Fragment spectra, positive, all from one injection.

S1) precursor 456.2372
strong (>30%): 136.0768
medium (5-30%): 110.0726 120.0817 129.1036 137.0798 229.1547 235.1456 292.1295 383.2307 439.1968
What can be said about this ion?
Unassigned. Retention time: 4.2 min.

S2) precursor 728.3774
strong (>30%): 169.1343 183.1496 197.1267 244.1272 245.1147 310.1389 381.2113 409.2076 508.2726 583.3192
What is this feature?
Unassigned. Retention time: 4.4 min.

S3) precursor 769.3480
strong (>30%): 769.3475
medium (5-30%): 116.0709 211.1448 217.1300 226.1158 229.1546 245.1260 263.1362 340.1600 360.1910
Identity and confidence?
C39H50N6NaO9+; most likely C39H50N6O9 as [M+Na]+. No structure assigned. Another ion of the same compound would help confirm this. (p = 0.84). Retention time: 4.4 min.
Peaks: 116.0709 = C5H10NO2+; 769.3475 = precursor

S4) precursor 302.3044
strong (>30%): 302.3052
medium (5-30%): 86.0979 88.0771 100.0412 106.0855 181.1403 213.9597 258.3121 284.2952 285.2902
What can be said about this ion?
Best ion formula, uncertain: C18H40NO2+. Retention time: 5.9 min.

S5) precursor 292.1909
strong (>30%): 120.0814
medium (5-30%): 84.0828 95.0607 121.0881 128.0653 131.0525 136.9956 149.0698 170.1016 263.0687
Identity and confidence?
Likely Phe-C8:0, CCCCCCCC(=O)NC(Cc1ccccc1)C(=O)O or a close isomer (C17H25NO3, [M+H]+). (p = 0.75). Retention time: 5.8 min.
Peaks: 120.0814 = C8H10N+
Ranked candidates for C17H25NO3 [M+H]+: Phe-C8:0, CCCCCCCC(=O)NC(Cc1ccccc1)C(=O)O: 0.42; 2-[(3-ethyl-4-methylpentanoyl)amino]-3-phenylpropanoic acid, CCC(CC(=O)NC(Cc1ccccc1)C(=O)O)C(C)C: 0.04; 2-(5,5-dimethylhexanoylamino)-3-phenylpropanoic acid, CC(C)(C)CCCC(=O)NC(Cc1ccccc1)C(=O)O: 0.04; other: 0.50

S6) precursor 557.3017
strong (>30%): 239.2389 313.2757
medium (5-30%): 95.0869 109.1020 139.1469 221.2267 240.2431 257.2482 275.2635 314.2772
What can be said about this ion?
A weak lead: SQMG 16:0, C25H48O11S, [M+H]+. (p = 0.64). Retention time: 6.7 min.
Peaks: 95.0869 = C7H11+; 109.1020 = C8H13+; 139.1469 = C10H19+; 221.2267 = C16H29+; 239.2389 = C16H31O+; 257.2482 = C16H33O2+; 313.2757 = C19H37O3+

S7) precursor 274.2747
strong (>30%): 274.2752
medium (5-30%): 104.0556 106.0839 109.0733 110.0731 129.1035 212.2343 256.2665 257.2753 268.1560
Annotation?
Best ion formula, uncertain: C16H36NO2+. Retention time: 5.3 min.

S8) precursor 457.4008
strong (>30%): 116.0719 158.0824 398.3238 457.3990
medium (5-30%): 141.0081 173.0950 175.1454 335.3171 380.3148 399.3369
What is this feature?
Small ions: 116.0719 C5H10NO2+. Candidate ion formulas, none certain: C26H53N2O4+ (62% of fragment height). Retention time: 6.5 min.

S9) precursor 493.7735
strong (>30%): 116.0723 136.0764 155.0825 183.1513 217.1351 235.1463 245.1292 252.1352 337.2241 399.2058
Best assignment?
Small ions: 116.0723 C5H10NO2+. Retention time: 4.2 min.

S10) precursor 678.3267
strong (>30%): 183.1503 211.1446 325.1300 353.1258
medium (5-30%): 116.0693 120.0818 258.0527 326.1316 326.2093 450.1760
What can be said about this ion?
Small ions: 116.0693 C5H10NO2+. Retention time: 5.0 min.

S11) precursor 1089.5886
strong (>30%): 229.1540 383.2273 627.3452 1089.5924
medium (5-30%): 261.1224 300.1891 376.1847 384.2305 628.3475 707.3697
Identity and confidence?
C55H81N10O13+; most likely C55H80N10O13 as [M+H]+. No structure assigned. (p = 0.81). Retention time: 4.4 min.

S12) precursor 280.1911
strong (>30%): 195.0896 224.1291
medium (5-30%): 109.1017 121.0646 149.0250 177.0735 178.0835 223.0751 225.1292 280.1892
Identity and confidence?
Best ion formula, uncertain: C16H26NO3+. (p = 0.83). Retention time: 6.6 min.
Peaks: 109.1017 = C8H13+; 121.0646 = C8H9O+; 149.0250 = C8H5O3+; 224.1291 = C12H18NO3+ (C4H8 lost); 280.1892 = precursor

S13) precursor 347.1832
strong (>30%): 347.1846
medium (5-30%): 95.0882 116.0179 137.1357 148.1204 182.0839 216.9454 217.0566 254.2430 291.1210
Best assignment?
Best ion formula, uncertain: C18H28NaO5+. Another ion of the same compound would help confirm this. Some main peaks are unassigned, so the spectrum may be mixed. Retention time: 6.4 min.

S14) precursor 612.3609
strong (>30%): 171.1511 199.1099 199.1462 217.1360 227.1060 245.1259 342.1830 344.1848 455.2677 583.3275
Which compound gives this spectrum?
Small ions: 171.1511 C9H19N2O+. Retention time: 4.3 min.

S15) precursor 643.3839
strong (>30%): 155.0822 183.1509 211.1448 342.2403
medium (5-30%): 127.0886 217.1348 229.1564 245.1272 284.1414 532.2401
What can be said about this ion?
[M+H]+ of C33H50N6O7; a weak lead is CCC(C)C(NC(=O)C1CCCN1C(=O)C(Cc1ccccc1)NC(=O)C1CCCN1C(=O)CN)C(=O)NC(CC(C)C)C(=O)O or something close to it. (p = 0.51). Retention time: 4.2 min.
Peaks: 127.0886 = C6H11N2O+; 155.0822 = C7H11N2O2+; 183.1509 = C10H19N2O+; 211.1448 = C11H19N2O2+; 217.1348 = C13H17N2O+
Ranked candidates for C33H50N6O7 [M+H]+: CCC(C)C(NC(=O)C1CCCN1C(=O)C(Cc1ccccc1)NC(=O)C1CCCN1C(=O)CN)C(=O)NC(CC(C)C)C(=O)O: 0.10; CCC(C)C(NC(=O)C(NC(=O)C1CCCN1C(=O)C(Cc1ccccc1)NC(=O)C1CCCN1C(=O)CN)C(C)CC)C(=O)O: 0.08; other: 0.82

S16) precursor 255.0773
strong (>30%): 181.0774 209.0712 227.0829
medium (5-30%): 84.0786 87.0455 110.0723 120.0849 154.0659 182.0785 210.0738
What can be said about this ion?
C14H11N2O3+; most likely C14H10N2O3 as [M+H]+. No structure assigned. (p = 0.83). Retention time: 4.8 min.
Peaks: 154.0659 = C11H8N+; 181.0774 = C12H9N2+ (C2H2O3 lost); 209.0712 = C13H9N2O+ (CH2O2 lost); 227.0829 = C13H11N2O2+ (CO lost)

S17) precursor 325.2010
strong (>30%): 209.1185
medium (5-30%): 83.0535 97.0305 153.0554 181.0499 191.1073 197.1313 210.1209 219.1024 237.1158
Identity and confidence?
C18H29O5+; most likely C18H28O5 as [M+H]+. No structure assigned. A better scan would help confirm this. (p = 0.78). Retention time: 6.4 min.
Peaks: 153.0554 = C8H9O3+; 181.0499 = C9H9O4+; 191.1073 = C12H15O2+; 197.1313 = C15H17+; 209.1185 = C12H17O3+

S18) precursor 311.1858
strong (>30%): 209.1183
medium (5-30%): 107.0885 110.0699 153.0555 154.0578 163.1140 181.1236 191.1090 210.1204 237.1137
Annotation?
C17H27O5+; most likely C17H26O5 as [M+H]+. No structure assigned. (p = 0.82). Retention time: 5.6 min.
Peaks: 153.0555 = C8H9O3+; 181.1236 = C11H17O2+; 191.1090 = C12H15O2+; 209.1183 = C12H17O3+; 237.1137 = C13H17O4+ (C4H10O lost)

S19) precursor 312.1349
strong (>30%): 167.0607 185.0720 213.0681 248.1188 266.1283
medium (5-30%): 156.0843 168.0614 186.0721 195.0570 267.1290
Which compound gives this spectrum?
Tentatively CC(C)C(NC(=O)c1cc2c(cn1)[nH]c1ccccc12)C(=O)O (C17H17N3O3, [M+H]+). (p = 0.55). Retention time: 5.7 min.
Peaks: 167.0607 = C11H7N2+; 185.0720 = C11H9N2O+; 195.0570 = C12H7N2O+; 213.0681 = C12H9N2O2+ (C5H9NO lost); 248.1188 = C16H14N3+ (CH2O2 + H2O lost); 266.1283 = C16H16N3O+ (CH2O2 lost)
Ranked candidates for C17H17N3O3 [M+H]+: CC(C)C(NC(=O)c1cc2c(cn1)[nH]c1ccccc12)C(=O)O: 0.55; CC(C)C(NC(=O)c1nccc2c1[nH]c1ccccc12)C(=O)O (in silico): 0.05; other: 0.40

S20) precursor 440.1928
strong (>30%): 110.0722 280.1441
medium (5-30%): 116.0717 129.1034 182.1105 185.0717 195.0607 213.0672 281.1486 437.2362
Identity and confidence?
C22H26N5O5+; most likely C22H25N5O5 as [M+H]+. No structure assigned. A better scan would help confirm this. (p = 0.73). Retention time: 5.1 min.
Peaks: 110.0722 = C5H8N3+; 116.0717 = C5H10NO2+; 129.1034 = C6H13N2O+; 185.0717 = C11H9N2O+; 213.0672 = C12H9N2O2+; 280.1441 = C17H18N3O+
Ranked candidates for C22H25N5O5 [M+H]+: CC(C)CC(NC(=O)c1cc2c(cn1)[nH]c1ccccc12)C(=O)NC(CC(N)=O)C(=O)O (in silico): 0.13; other: 0.87

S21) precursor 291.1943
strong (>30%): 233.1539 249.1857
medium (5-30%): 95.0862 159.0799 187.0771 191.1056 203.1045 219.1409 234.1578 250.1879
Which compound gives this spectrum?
Ion formula C18H27O3+; adduct and structure open. A better scan would help confirm this. (p = 0.95). Retention time: 6.5 min.
Peaks: 95.0862 = C7H11+; 159.0799 = C11H11O+; 191.1056 = C12H15O2+; 203.1045 = C13H15O2+ (C5H12O lost); 233.1539 = C15H21O2+ (C3H6O lost); 249.1857 = C16H25O2+ (C2H2O lost)

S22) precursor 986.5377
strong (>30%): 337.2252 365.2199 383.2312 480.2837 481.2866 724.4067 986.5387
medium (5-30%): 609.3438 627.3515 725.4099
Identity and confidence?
[M+H]+ of C51H71N9O11; a weak lead is CCC(C)C(NC(=O)C1CCCN1C(=O)CNC(=O)C1CCCN1C(=O)C(Cc1ccccc1)NC(=O)C1CCCN1C(=O)C(Cc1ccc(O)cc1)NC(=O)C(N)C(C)C)C(=O)N1CCCC1C(=O)O or something close to it. Likely class: Carboxylic acids and derivatives. (p = 0.53). Retention time: 4.2 min.
Ranked candidates for C51H71N9O11 [M+H]+: CCC(C)C(NC(=O)C1CCCN1C(=O)CNC(=O)C1CCCN1C(=O)C(Cc1ccccc1)NC(=O)C1CCCN1C(=O)C(Cc1ccc(O)cc1)NC(=O)C(N)C(C)C)C(=O)N1CCCC1C(=O)O: 0.53; CC(C)CC(NC(=O)C1CCCN1C(=O)CNC(=O)C1CCCN1C(=O)C(Cc1ccccc1)NC(=O)C1CCCN1C(=O)C(Cc1ccc(O)cc1)NC(=O)C(N)C(C)C)C(=O)N1CCCC1C(=O)O (in silico): 0.03; other: 0.44

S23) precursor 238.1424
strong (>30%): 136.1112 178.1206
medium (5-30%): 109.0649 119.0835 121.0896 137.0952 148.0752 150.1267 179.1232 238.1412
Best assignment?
Ion formula C13H20NO3+; adduct and structure open. A better scan would help confirm this. Some main peaks are unassigned, so the spectrum may be mixed. Retention time: 5.1 min.

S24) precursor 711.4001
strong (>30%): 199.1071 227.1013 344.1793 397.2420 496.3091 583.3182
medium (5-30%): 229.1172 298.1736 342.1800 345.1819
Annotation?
No confident match or formula. Retention time: 4.4 min.

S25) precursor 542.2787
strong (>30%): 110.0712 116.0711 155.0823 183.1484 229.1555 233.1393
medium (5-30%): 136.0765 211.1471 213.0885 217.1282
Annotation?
Small ions: 116.0711 C5H10NO2+. Retention time: 4.8 min.

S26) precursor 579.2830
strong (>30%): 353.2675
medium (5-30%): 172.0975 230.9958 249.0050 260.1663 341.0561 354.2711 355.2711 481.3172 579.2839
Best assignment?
A weak lead: SQMG 16:0, C25H48O11S, [M+Na]+. A better scan would help confirm this. (p = 0.69). Retention time: 6.7 min.
Peaks: 341.0561 = C11H17O10S+; 481.3172 = C25H46NaO7+ (H2O4S lost); 579.2839 = precursor

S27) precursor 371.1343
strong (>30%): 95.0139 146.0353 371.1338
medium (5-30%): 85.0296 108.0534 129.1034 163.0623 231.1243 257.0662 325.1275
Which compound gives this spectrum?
Neutral losses: CH2O2 to 325.1275. Small ions: 85.0296 C4H5O2+. Candidate ion formulas, none certain: C18H19N4O5+ (88% of fragment height). Retention time: 4.8 min.

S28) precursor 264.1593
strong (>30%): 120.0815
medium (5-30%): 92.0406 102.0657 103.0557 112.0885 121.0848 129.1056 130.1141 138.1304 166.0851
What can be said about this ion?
[M+H]+ of C15H21NO3; a weak lead is Phe-C6:0, CCCCCC(=O)NC(Cc1ccccc1)C(=O)O or something close to it. Likely class: Carboxylic acids and derivatives. (p = 0.58). Retention time: 5.0 min.
Peaks: 103.0557 = C8H7+; 120.0815 = C8H10N+; 166.0851 = C9H12NO2+ (C6H10O lost)
Ranked candidates for C15H21NO3 [M+H]+: Phe-C6:0, CCCCCC(=O)NC(Cc1ccccc1)C(=O)O: 0.43; 2-(4-methylpentanoylamino)-3-phenylpropanoic acid, CC(C)CCC(=O)NC(Cc1ccccc1)C(=O)O: 0.15; other: 0.42

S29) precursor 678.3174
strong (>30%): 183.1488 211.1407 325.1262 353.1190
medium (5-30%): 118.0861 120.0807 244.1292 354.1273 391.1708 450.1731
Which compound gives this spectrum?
Small ions: 118.0861 C5H12NO2+. Retention time: 5.0 min.

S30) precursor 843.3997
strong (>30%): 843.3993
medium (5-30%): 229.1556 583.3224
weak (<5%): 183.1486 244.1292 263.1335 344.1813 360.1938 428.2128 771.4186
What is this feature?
Best ion formula, uncertain: C41H56N8NaO10+. Another ion of the same compound would help confirm this. (p = 0.68). Retention time: 4.6 min.

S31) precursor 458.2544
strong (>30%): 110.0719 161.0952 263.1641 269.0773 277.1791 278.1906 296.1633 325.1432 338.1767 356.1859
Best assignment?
C26H36NO6+; most likely C26H35NO6 as [M+H]+. No structure assigned. A better scan would help confirm this. (p = 0.77). Retention time: 4.7 min.
Peaks: 161.0952 = C11H13O+; 263.1641 = C16H23O3+; 277.1791 = C17H25O3+; 278.1906 = C20H24N+; 296.1633 = C19H22NO2+; 325.1432 = C20H21O4+; 338.1767 = C21H24NO3+; 356.1859 = C21H26NO4+

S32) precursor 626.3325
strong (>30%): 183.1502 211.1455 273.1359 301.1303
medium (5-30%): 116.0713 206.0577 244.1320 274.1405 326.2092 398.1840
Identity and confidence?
C31H44N7O7+; most likely C31H43N7O7 as [M+H]+. No structure assigned. (p = 0.82). Retention time: 4.7 min.
Peaks: 116.0713 = C5H10NO2+; 183.1502 = C10H19N2O+; 211.1455 = C11H19N2O2+; 398.1840 = C20H24N5O4+

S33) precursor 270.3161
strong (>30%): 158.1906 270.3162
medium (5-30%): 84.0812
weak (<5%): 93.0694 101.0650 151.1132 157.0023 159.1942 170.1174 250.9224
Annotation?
Best ion formula, uncertain: C18H40N+. Likely class: Organonitrogen compounds. (p = 0.83). Retention time: 6.2 min.
Peaks: 158.1906 = C10H24N+; 270.3162 = precursor

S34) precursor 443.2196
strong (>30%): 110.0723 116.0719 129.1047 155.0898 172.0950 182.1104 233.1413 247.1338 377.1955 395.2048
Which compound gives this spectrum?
Small ions: 116.0719 C5H10NO2+. Retention time: 5.2 min.

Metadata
Source given for the study: environmental samples
Acquired on: maXis
Preparation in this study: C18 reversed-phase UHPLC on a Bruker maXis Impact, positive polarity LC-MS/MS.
Material: bacterial isolate
Setting: cave
Study: Cave Bacteria Metabolic Profiling
